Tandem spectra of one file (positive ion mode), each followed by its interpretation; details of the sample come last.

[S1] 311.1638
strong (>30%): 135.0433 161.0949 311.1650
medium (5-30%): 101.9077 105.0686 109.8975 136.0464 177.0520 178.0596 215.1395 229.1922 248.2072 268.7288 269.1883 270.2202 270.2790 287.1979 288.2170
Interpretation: Fragment formulas: 161.0949 C11H13O+, 135.0433 C8H7O2+, 105.0686 C8H9+. [M+H]+ of C20H22O3; best candidate, uncertain: Avobenzone, COc1ccc(C(=O)CC(=O)c2ccc(C(C)(C)C)cc2)cc1. Likely class: Linear 1,3-diarylpropanoids. Confidence 0.56. It comes off at 7.9 min.
Structure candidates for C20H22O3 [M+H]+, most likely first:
Avobenzone, COc1ccc(C(=O)CC(=O)c2ccc(C(C)(C)C)cc2)cc1 0.56
1-(4-tert-butylphenyl)-3-(3-methoxyphenyl)propane-1,3-dione, COc1cccc(C(=O)CC(=O)c2ccc(C(C)(C)C)cc2)c1 0.06
none of these 0.38

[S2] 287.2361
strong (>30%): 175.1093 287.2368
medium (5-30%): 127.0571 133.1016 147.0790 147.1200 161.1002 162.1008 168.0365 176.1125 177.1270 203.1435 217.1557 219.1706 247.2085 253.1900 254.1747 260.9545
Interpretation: Composition C20H31O+; not identified further. This scan alone may not settle the call. Some main peaks are unassigned, so the spectrum may be mixed. It comes off at 7.9 min.

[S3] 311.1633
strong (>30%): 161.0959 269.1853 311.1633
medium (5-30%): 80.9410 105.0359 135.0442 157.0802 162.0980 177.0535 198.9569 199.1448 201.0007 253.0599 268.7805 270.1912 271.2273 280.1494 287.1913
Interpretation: Fragments: 177.0535 C10H9O3+, 161.0959 C11H13O+, 135.0442 C8H7O2+. [M+H]+ of C20H22O3; best candidate, uncertain: Avobenzone, COc1ccc(C(=O)CC(=O)c2ccc(C(C)(C)C)cc2)cc1. It comes off at 8.0 min.

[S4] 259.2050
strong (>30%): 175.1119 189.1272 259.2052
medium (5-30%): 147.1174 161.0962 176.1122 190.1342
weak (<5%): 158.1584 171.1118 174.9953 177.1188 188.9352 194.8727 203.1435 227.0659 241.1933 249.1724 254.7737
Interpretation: Fragment formulas: 189.1272 C13H17O+, 175.1119 C12H15O+, 161.0962 C11H13O+. [M+H]+ of C18H26O; best candidate, uncertain: Tonalide, CC(=O)c1cc2c(cc1C)C(C)(C)C(C)CC2(C)C. Confidence 0.56. It comes off at 8.0 min.
Structure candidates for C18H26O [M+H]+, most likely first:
Tonalide, CC(=O)c1cc2c(cc1C)C(C)(C)C(C)CC2(C)C 0.56
traseolide, CC(=O)c1cc2c(cc1C)C(C)(C)C(C)C2C(C)C 0.10
Versalide, CCc1cc2c(cc1C(C)=O)C(C)(C)CCC2(C)C 0.08
none of these 0.26

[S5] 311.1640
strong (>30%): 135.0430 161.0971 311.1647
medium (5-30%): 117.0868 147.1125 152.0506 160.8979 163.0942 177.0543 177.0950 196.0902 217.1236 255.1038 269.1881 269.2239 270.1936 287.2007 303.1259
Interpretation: Fragments: 177.0543 C10H9O3+, 161.0971 C11H13O+, 135.0430 C8H7O2+. [M+H]+ of C20H22O3; best candidate, uncertain: Avobenzone, COc1ccc(C(=O)CC(=O)c2ccc(C(C)(C)C)cc2)cc1. It comes off at 8.0 min.

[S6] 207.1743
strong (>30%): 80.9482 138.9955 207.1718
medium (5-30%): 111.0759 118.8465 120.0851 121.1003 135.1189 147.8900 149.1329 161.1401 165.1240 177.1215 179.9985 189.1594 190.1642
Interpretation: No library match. Formula: undetermined. Fragments with one fitting formula: 149.1329 C11H17+. It comes off at 8.0 min.

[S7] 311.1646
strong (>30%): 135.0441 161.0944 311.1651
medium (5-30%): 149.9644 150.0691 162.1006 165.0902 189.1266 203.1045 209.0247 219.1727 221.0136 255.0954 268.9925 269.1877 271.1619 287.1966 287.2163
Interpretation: Assigned ions: 165.0902 C10H13O2+, 135.0441 C8H7O2+. Composition C20H23O3+; not identified further. It comes off at 8.0 min.

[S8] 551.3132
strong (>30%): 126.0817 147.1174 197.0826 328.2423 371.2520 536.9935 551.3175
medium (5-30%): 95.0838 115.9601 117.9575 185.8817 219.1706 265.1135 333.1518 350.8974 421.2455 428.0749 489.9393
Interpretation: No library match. Formula: undetermined. Losses from the precursor: C6H12O6 to 371.2520. Fragments with one fitting formula: 147.1174 C11H15+. It comes off at 8.1 min.

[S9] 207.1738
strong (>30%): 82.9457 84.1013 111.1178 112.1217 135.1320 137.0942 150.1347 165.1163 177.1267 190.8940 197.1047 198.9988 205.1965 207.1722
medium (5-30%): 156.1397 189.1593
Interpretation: Ion formula probably C14H23O+. This scan alone may not settle the call. Some main peaks are unassigned, so the spectrum may be mixed. It comes off at 8.1 min.

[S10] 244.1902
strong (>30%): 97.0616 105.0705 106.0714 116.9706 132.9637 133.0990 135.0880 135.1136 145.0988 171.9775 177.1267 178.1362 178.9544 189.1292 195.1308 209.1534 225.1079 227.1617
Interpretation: Main product ions: 209.1534 C13H21O2+, 177.1267 C12H17O+, 105.0705 C8H9+. Ion formula probably C13H26NO3+. Some main peaks are unassigned, so the spectrum may be mixed. It comes off at 8.1 min.

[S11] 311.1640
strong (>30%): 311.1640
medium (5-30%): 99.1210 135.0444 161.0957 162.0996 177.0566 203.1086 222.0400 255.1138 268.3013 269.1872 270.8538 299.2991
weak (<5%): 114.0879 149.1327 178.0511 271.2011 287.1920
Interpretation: Fragments: 161.0957 C11H13O+, 135.0444 C8H7O2+. [M+H]+ of C20H22O3; best candidate, uncertain: Avobenzone, COc1ccc(C(=O)CC(=O)c2ccc(C(C)(C)C)cc2)cc1. It comes off at 8.1 min.

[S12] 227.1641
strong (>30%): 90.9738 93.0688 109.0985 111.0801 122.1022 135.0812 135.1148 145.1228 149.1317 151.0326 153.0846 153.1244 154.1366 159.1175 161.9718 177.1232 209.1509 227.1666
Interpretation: Composition C13H23O3+; not identified further. Some main peaks are unassigned, so the spectrum may be mixed. It comes off at 8.2 min.

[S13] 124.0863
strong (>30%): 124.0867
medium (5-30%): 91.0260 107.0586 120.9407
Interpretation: Ion formula probably C6H10N3+. This scan alone may not settle the call. It comes off at 8.2 min.

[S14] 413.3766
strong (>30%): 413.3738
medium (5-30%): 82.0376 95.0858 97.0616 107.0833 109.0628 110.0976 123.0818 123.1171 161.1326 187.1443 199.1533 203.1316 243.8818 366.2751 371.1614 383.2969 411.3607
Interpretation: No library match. Formula: undetermined. Fragments with one fitting formula: 161.1326 C12H17+, 123.1171 C9H15+, 123.0818 C8H11O+, 110.0976 C7H12N+, 95.0858 C7H11+. It comes off at 8.2 min.

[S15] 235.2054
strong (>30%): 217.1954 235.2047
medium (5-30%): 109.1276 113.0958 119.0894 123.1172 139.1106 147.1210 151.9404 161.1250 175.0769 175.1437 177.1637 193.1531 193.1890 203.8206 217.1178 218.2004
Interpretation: Fragments: 217.1954 C16H25+, 177.1637 C13H21+, 139.1106 C9H15O+. Ion formula probably C16H27O+. It comes off at 8.2 min.

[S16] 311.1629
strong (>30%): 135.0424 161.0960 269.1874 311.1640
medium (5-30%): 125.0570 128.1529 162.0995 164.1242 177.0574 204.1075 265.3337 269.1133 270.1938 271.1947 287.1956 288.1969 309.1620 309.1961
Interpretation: Ion formula probably C20H23O3+. This scan alone may not settle the call. Some main peaks are unassigned, so the spectrum may be mixed. It comes off at 8.3 min.

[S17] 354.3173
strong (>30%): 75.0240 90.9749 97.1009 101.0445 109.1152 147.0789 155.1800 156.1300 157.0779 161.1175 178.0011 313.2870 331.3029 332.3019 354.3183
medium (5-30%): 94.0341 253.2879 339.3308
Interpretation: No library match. Formula: undetermined. Fragments with one fitting formula: 155.1800 C11H23+, 97.1009 C7H13+. It comes off at 8.3 min.

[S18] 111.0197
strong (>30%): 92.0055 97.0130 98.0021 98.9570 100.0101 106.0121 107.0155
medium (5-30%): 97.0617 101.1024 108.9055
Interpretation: Ion formula probably C2H8O3P+. This scan alone may not settle the call. Some main peaks are unassigned, so the spectrum may be mixed. It comes off at 8.3 min.

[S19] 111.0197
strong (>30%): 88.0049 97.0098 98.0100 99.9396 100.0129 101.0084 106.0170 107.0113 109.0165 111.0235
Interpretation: Ion formula probably C2H8O3P+. This scan alone may not settle the call. Some main peaks are unassigned, so the spectrum may be mixed. It comes off at 8.3 min.

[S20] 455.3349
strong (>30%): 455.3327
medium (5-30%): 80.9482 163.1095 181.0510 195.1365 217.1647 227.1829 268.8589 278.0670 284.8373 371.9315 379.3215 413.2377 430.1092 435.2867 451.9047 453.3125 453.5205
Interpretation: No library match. Formula: undetermined. It comes off at 8.5 min.

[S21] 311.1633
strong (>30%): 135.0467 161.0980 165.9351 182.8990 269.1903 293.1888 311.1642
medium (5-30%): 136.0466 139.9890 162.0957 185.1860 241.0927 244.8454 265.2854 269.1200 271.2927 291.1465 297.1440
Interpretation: Composition C20H23O3+; not identified further. This scan alone may not settle the call. Some main peaks are unassigned, so the spectrum may be mixed. It comes off at 8.5 min.

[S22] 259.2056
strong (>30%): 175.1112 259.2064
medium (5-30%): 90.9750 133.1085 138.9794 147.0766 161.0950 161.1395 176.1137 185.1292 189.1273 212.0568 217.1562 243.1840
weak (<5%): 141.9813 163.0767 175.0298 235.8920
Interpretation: Main product ions: 189.1273 C13H17O+, 175.1112 C12H15O+, 161.0950 C11H13O+. [M+H]+ of C18H26O; best candidate, uncertain: Tonalide, CC(=O)c1cc2c(cc1C)C(C)(C)C(C)CC2(C)C. It comes off at 8.5 min.

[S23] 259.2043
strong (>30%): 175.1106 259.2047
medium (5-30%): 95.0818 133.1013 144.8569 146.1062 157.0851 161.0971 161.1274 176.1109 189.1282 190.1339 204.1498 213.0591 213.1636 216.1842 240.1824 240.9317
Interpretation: Assigned ions: 189.1282 C13H17O+, 175.1106 C12H15O+. C18H27O+; most likely C18H26O as [M+H]+. No structure assigned. Confidence 0.85. It comes off at 8.5 min.
Structure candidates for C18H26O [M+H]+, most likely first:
Tonalide, CC(=O)c1cc2c(cc1C)C(C)(C)C(C)CC2(C)C 0.32
Versalide, CCc1cc2c(cc1C(C)=O)C(C)(C)CCC2(C)C 0.04
none of these 0.64

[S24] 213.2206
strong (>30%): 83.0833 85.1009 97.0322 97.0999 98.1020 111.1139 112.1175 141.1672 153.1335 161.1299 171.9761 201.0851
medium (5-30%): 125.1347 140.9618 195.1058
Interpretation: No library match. Formula: undetermined. Fragments with one fitting formula: 97.0999 C7H13+, 85.1009 C6H13+. It comes off at 8.6 min.

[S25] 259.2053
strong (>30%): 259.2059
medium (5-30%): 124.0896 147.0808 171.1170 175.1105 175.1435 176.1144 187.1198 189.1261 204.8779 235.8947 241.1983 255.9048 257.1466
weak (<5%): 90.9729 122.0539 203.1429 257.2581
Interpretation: Assigned ions: 189.1261 C13H17O+, 175.1105 C12H15O+, 171.1170 C13H15+, 147.0808 C10H11O+. [M+H]+ of C18H26O; best candidate, uncertain: Tonalide, CC(=O)c1cc2c(cc1C)C(C)(C)C(C)CC2(C)C. It comes off at 8.6 min.

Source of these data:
Study organism: Homo sapiens
Acquired on: maXis
Study design: Personal beauty products brought in by volunteers were analysed by LC-MS/MS to catalogue ingredients that later appear on skin. The products were sampled before the study (T0) and when volunteers returned to their normal routine (weeks 7-9). Each run is one product from one volunteer.
Method: UPLC-Q-TOF maXis positive mode
Material: personal beauty product
Study: Personal Beauty products used during T0 and T7-T9
MassIVE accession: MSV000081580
